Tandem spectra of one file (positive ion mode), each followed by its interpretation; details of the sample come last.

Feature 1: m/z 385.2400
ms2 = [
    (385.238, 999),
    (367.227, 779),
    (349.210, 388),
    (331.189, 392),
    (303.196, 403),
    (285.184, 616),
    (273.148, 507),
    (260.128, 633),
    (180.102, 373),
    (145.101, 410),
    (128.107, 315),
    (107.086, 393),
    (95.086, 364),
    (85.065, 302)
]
Ion formula probably C24H33O4+. It comes off at 3.4 min.

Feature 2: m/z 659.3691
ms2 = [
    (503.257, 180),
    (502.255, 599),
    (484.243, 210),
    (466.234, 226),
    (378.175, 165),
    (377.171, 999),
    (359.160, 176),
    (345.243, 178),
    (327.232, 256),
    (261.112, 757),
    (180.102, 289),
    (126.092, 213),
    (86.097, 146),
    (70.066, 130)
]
Low-mass fragments fit 86.097 C5H12N+, 70.066 C4H8N+. It comes off at 3.6 min.

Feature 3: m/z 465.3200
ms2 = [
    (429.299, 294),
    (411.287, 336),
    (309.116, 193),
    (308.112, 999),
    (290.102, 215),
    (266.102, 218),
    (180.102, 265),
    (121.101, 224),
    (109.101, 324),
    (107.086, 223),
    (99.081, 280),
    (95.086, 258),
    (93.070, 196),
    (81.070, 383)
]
Mass differences fit 2 H2O to 429.299, 3 H2O to 411.287. The ion is C27H45O6+. Likely class: Steroids and steroid derivatives. This scan alone may not settle the call. It comes off at 3.3 min.

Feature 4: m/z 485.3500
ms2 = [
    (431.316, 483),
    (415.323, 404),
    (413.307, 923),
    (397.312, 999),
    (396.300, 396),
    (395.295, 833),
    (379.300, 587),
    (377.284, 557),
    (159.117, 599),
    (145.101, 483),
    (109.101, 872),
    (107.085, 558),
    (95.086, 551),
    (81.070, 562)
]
Ion formula probably C27H49O7+. It comes off at 3.4 min.

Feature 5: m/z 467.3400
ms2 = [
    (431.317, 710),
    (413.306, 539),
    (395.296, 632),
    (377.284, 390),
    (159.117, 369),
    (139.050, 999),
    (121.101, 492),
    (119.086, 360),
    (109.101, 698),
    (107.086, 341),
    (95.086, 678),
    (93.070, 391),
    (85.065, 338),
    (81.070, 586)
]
Ion formula probably C27H47O6+. It comes off at 3.5 min.

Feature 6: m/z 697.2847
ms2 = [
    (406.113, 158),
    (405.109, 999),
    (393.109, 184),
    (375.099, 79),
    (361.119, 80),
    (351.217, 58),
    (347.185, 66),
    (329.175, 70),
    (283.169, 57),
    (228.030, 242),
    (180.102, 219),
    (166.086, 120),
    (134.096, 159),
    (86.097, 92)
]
Low-mass fragments fit 134.096 C9H12N+, 86.097 C5H12N+. It comes off at 3.4 min.

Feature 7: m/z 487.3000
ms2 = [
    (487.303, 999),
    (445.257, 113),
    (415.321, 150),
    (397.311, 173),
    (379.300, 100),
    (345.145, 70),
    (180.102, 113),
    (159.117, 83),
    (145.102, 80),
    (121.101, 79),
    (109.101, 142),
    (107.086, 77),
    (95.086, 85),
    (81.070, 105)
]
Low-mass fragments fit 159.117 C12H15+, 145.102 C11H13+, 109.101 C8H13+, 95.086 C7H11+, 81.070 C6H9+. Tentative formulas, best first: C28H43N2O3S+ 0.35. It comes off at 3.5 min.

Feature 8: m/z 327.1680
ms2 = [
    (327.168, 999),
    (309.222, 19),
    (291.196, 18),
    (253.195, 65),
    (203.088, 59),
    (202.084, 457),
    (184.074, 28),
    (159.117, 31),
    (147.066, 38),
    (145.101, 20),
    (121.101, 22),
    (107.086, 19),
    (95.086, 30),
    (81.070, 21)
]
Low-mass fragments fit 159.117 C12H15+, 95.086 C7H11+. It comes off at 3.4 min.

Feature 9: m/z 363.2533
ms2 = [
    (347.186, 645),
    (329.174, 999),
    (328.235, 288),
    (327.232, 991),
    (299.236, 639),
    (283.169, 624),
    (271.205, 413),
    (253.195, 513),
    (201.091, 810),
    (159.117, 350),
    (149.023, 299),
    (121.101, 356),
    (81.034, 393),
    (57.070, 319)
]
Mass differences fit 2 H2O to 327.232, CH2O2 + H2O to 299.236. Main product ions: 327.232 C22H31O2+, 299.236 C21H31O+, 283.169 C19H23O2+, 253.195 C19H25+. C22H35O4+; most likely C22H34O4 as [M+H]+. No structure assigned. It comes off at 3.4 min.
Structure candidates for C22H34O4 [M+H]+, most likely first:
CC(C(=O)O)C1CCC2C3CCC4CC(O)CCC4(C)C3C(=O)CC12C 0.20
CC1CCC2C3CCC(C(C)C(=O)O)C3(C)CC(=O)C23CCCC(C1)O3 0.07
CC1C(=O)OC2CC3C4CCC5CC(O)C(O)CC5(C)C4CCC3(C)C21 0.06
not listed 0.67

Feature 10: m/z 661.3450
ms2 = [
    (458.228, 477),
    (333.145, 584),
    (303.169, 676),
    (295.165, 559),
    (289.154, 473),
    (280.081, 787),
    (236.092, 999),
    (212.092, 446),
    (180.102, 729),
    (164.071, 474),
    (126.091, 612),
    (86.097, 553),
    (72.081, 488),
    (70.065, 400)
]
Ion formula probably C33H49N4O10+. It comes off at 3.4 min.

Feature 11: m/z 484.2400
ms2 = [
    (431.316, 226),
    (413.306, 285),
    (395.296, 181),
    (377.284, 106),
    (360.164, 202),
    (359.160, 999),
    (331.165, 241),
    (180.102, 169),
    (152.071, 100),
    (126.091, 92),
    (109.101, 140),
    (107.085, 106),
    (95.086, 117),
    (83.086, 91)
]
Low-mass fragments fit 109.101 C8H13+, 107.085 C8H11+, 95.086 C7H11+, 83.086 C6H11+. It comes off at 3.5 min.

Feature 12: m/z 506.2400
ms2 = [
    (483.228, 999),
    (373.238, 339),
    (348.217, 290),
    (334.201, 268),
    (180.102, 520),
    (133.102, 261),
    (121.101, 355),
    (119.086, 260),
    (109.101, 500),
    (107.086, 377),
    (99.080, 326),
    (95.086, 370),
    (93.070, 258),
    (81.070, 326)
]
Low-mass fragments fit 121.101 C9H13+, 109.101 C8H13+, 107.086 C8H11+, 95.086 C7H11+, 81.070 C6H9+. It comes off at 3.5 min.

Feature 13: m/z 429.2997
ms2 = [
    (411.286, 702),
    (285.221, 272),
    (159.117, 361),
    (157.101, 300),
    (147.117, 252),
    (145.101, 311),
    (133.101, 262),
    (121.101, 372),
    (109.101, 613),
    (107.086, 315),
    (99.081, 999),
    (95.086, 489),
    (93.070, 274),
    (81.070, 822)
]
Low-mass fragments fit 159.117 C12H15+, 121.101 C9H13+, 109.101 C8H13+, 95.086 C7H11+, 81.070 C6H9+. It comes off at 3.5 min.

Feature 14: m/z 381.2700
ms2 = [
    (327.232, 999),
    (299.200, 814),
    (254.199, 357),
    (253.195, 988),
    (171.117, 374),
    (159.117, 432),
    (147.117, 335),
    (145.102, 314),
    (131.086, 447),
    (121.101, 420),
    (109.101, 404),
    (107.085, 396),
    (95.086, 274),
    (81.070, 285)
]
Low-mass fragments fit 159.117 C12H15+, 131.086 C10H11+, 121.101 C9H13+, 109.101 C8H13+, 107.085 C8H11+. It comes off at 3.5 min.

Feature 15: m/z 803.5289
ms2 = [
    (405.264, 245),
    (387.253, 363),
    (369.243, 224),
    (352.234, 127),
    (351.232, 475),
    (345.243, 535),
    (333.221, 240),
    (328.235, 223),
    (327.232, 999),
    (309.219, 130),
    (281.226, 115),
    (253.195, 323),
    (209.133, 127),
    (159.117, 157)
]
Low-mass fragments fit 159.117 C12H15+. It comes off at 3.5 min.

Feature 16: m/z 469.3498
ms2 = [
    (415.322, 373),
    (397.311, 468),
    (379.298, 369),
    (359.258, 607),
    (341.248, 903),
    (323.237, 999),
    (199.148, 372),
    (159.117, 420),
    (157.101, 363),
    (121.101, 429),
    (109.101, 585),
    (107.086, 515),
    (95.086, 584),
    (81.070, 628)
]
Ion formula probably C27H49O6+. This scan alone may not settle the call. It comes off at 3.5 min.

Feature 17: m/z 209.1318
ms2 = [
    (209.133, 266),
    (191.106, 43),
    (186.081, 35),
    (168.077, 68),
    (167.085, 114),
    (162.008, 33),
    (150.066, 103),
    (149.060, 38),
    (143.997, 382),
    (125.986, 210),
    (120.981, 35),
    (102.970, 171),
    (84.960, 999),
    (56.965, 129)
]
Likely calcium adduct ion: CaC10H21N2+. It comes off at 3.6 min.

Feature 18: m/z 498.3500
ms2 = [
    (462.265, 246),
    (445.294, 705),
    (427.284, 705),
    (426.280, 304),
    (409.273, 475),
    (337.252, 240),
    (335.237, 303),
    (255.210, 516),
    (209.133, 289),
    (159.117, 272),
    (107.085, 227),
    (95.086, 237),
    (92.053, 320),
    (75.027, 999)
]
Low-mass fragments fit 159.117 C12H15+, 107.085 C8H11+, 95.086 C7H11+. It comes off at 3.6 min.

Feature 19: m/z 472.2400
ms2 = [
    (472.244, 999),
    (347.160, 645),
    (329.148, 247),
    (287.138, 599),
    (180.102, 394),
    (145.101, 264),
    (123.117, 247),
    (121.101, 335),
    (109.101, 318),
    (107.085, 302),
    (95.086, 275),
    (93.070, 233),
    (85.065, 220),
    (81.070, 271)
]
Low-mass fragments fit 121.101 C9H13+, 109.101 C8H13+, 107.085 C8H11+, 95.086 C7H11+, 81.070 C6H9+. It comes off at 3.5 min.

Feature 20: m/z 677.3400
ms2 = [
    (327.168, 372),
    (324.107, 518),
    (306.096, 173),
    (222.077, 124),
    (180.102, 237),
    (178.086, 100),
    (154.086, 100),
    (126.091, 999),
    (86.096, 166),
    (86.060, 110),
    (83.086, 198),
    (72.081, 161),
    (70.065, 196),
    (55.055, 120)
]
Low-mass fragments fit 86.096 C5H12N+, 83.086 C6H11+, 72.081 C4H10N+, 70.065 C4H8N+, 55.055 C4H7+. Often a marker: 86.096 (leucine or isoleucine immonium), 70.065 (proline immonium); isomers are possible. It comes off at 3.5 min.

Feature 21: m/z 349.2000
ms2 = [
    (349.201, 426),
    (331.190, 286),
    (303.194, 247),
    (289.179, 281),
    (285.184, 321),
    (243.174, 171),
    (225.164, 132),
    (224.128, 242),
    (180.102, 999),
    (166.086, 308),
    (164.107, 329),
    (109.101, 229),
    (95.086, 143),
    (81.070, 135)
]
Mass differences fit H2O to 331.190, CH2O2 to 303.194, C2H4O2 to 289.179, CH2O2 + H2O to 285.184. Ion formula probably C20H29O5+. It comes off at 3.4 min.

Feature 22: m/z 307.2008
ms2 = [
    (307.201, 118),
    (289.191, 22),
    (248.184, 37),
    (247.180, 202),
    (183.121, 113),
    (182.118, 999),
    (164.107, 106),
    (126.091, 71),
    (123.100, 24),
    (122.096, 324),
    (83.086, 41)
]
Mass differences fit C2H4O2 to 247.180. Ion formula probably C17H27N2O3+. It comes off at 3.5 min.

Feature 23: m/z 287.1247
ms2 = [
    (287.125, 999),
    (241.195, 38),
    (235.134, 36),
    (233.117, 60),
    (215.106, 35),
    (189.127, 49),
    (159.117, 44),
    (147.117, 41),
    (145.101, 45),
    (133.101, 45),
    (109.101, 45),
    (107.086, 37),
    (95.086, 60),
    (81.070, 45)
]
C15H20NaO4+; most likely C15H20O4 as [M+Na]+. No structure assigned. It comes off at 3.4 min.

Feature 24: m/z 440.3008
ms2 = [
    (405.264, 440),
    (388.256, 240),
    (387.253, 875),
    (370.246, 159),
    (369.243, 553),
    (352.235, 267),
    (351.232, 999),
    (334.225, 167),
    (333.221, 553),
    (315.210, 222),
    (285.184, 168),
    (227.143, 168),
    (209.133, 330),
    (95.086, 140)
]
Mass differences fit H2O + NH3 to 405.264. Main product ions: 387.253 C24H35O4+, 351.232 C24H31O2+. C24H42NO6+; most likely C24H38O6 as [M+NH4]+. No structure assigned. Likely class: Steroids and steroid derivatives. It comes off at 3.5 min.
Structure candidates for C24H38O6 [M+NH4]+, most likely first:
CC(CCC(=O)O)C1CCC2C3C(=O)C(O)C4CC(O)CCC4(C)C3CC(O)C12C 0.15
CC(CCC(=O)O)C1CCC2C3C(O)CC4CC(O)CCC4(C)C3C(=O)C(O)C12C 0.11
CC(CCC(=O)O)C1CCC2C3C(O)CC4CC(=O)C(O)CC4(C)C3CC(O)C12C 0.05
not listed 0.69

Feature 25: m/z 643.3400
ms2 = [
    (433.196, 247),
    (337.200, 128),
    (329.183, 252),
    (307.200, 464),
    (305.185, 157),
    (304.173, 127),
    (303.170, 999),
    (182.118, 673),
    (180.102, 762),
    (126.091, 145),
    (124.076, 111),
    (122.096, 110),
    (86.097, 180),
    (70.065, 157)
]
Low-mass fragments fit 122.096 C8H12N+, 86.097 C5H12N+, 70.065 C4H8N+. Often a marker: 86.097 (leucine or isoleucine immonium), 70.065 (proline immonium); isomers are possible. It comes off at 3.5 min.

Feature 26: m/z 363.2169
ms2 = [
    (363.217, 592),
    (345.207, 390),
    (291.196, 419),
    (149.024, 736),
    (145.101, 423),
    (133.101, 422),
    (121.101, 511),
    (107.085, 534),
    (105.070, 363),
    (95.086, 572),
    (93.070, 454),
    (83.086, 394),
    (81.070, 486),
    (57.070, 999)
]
Mass differences fit H2O to 345.207. C21H31O5+; most likely C21H30O5 as [M+H]+. No structure assigned. It comes off at 3.3 min.
Structure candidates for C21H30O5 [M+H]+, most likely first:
COC1C=C(CCC2(C)C(C)CCC3(C)C(C(=O)O)=CCCC32)C(=O)O1 0.07
COC1C=C(C(=O)O)C2(C)CCC(C)C(C)(CCC3=CCOC3=O)C2C1 0.04
not listed 0.89

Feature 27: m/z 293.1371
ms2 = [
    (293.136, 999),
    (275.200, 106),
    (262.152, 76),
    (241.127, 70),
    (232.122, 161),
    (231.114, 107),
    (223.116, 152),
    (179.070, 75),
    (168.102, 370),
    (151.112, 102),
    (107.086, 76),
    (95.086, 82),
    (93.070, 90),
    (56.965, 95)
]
Low-mass fragments fit 107.086 C8H11+, 95.086 C7H11+, 93.070 C7H9+. It comes off at 3.3 min.

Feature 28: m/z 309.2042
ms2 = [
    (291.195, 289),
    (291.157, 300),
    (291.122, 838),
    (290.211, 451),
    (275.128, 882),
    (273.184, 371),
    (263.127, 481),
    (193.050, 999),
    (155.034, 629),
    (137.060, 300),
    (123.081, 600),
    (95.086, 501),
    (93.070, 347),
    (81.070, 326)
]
Mass differences fit 2 H2O to 273.184. Ion formula probably C18H29O4+. This scan alone may not settle the call. It comes off at 3.3 min.

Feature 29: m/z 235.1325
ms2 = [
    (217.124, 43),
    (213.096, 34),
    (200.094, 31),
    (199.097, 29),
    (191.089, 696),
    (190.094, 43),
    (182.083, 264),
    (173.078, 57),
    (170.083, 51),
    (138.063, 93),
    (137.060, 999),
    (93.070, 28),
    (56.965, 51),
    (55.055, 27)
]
C14H19O3+; most likely C14H18O3 as [M+H]+. No structure assigned. It comes off at 3.5 min.

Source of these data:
Sample origin: Rattus norvegicus
Mass spectrometer: Q Exactive
Material: feces
Dataset: ONR RatStudy
Tags: Sleep Deprivation
MassIVE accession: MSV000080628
